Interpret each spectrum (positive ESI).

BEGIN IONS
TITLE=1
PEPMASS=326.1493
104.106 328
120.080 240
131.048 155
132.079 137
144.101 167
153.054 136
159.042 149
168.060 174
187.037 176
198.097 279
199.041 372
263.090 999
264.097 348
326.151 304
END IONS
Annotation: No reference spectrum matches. No formula scored well. By mass alone: 104.106 C5H14NO+. Retention time: 3.7 min.

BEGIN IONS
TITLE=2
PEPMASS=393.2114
86.096 362 C5H12N+
87.055 40
98.023 55 C4H4NO2+
120.080 228 C8H10N+
138.091 77 C8H12NO+
141.101 505 C7H13N2O+
142.105 45
155.117 756 C8H15N2O+
156.121 61
166.085 268 C9H12NO2+
183.112 376 C9H15N2O2+
200.138 999 C9H18N3O2+
201.142 93
228.133 39
END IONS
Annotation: Tentatively Asn-Leu-Phe, CC(C)CC(NC(=O)C(N)CC(N)=O)C(=O)NC(Cc1ccccc1)C(=O)O or a related isomer (C19H28N4O5, [M+H]+). Class: Polypeptides. Estimated probability 0.52. Retention time: 3.6 min.
Ranked candidates for C19H28N4O5 [M+H]+: Asn-Ile-Phe, CCC(C)C(NC(=O)C(N)CC(N)=O)C(=O)NC(Cc1ccccc1)C(=O)O, p=6% | Asn-Leu-Phe, CC(C)CC(NC(=O)C(N)CC(N)=O)C(=O)NC(Cc1ccccc1)C(=O)O, p=5% | something else, p=89%

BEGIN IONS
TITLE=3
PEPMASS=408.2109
84.045 133 C4H6NO+
86.096 653 C5H12N+
102.055 153 C4H8NO2+
110.070 326 C5H8N3+
120.080 999 C8H10N+
129.102 352 C6H13N2O+
157.133 276 C8H17N2O+
166.085 733 C9H12NO2+
215.139 324 C10H19N2O3+
231.111 308 C13H15N2O2+
239.149 152 C10H23O6+
243.132 137 C11H19N2O4+
251.091 146 C13H15O5+
277.117 285 C14H17N2O4+
END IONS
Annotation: Tentatively Glu-Ile-Phe, CCC(C)C(NC(=O)C(N)CCC(=O)O)C(=O)NC(Cc1ccccc1)C(=O)O or a related isomer (C20H29N3O6, [M+H]+). Estimated probability 0.51. Retention time: 3.6 min.
Ranked candidates for C20H29N3O6 [M+H]+: Leu-Glu-Phe, CC(C)CC(N)C(=O)NC(CCC(=O)O)C(=O)NC(Cc1ccccc1)C(=O)O, p=9% | Glu-Leu-Phe, CC(C)CC(NC(=O)C(N)CCC(=O)O)C(=O)NC(Cc1ccccc1)C(=O)O, p=7% | Glu-Ile-Phe, CCC(C)C(NC(=O)C(N)CCC(=O)O)C(=O)NC(Cc1ccccc1)C(=O)O, p=5% | Ile-Glu-Phe, CCC(C)C(N)C(=O)NC(CCC(=O)O)C(=O)NC(Cc1ccccc1)C(=O)O, p=3% | something else, p=76%

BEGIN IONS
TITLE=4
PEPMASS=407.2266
86.096 411 C5H12N+
120.080 999 C8H10N+
131.116 253 C6H15N2O+
166.085 613 C9H12NO2+
198.112 158 C10H16NO3+
215.138 139 C10H19N2O3+
216.121 294
231.111 245
234.111 164 C13H16NO3+
251.090 129 C13H15O5+
276.132 512 C14H18N3O3+
277.119 346
297.179 156 C15H25N2O4+
315.189 121 C15H27N2O5+ loss of C5H4N2
END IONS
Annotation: Ion C20H31N4O5+, likely [M+H]+ of C20H30N4O5; structure open. Estimated probability 0.94. Retention time: 3.6 min.
Ranked candidates for C20H30N4O5 [M+H]+: Leu-Gln-Phe, CC(C)CC(N)C(=O)NC(CCC(N)=O)C(=O)NC(Cc1ccccc1)C(=O)O, p=7% | Ile-Gln-Phe, CCC(C)C(N)C(=O)NC(CCC(N)=O)C(=O)NC(Cc1ccccc1)C(=O)O, p=7% | something else, p=86%

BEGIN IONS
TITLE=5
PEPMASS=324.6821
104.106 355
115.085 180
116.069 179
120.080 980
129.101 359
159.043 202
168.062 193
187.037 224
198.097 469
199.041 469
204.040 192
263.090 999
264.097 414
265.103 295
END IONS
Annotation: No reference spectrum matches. No formula scored well. By mass alone: 116.069 C5H10NO2+, 115.085 C5H11N2O+, 104.106 C5H14NO+. Retention time: 3.6 min.

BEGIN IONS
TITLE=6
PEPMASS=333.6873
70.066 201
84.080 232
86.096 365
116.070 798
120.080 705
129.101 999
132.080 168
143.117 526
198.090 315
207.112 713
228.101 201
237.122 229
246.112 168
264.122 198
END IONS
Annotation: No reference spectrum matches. No formula scored well. By mass alone: 116.070 C5H10NO2+, 86.096 C5H12N+, 84.080 C5H10N+, 70.066 C4H8N+. Retention time: 3.6 min.

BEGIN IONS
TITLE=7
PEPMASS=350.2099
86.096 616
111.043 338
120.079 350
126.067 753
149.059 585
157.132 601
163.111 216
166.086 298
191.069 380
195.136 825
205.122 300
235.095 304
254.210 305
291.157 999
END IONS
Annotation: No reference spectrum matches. Formula candidates: C16H33NO5P+ 0.32. By mass alone: 86.096 C5H12N+. Retention time: 3.6 min.

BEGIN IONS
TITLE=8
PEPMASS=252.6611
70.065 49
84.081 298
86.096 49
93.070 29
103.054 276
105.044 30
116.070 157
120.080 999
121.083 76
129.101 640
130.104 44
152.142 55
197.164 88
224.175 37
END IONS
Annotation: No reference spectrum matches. No formula scored well. Retention time: 3.6 min.

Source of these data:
Source given for the study: food metagenome
Instrument: maXis
Preparation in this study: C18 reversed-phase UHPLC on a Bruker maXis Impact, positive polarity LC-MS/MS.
Sample metadata: method: maXis Impact C18 RP-UHPLC positive mode; material: dijon mustard; setting: food
Study: GFOP CMI workshop test data
Accession: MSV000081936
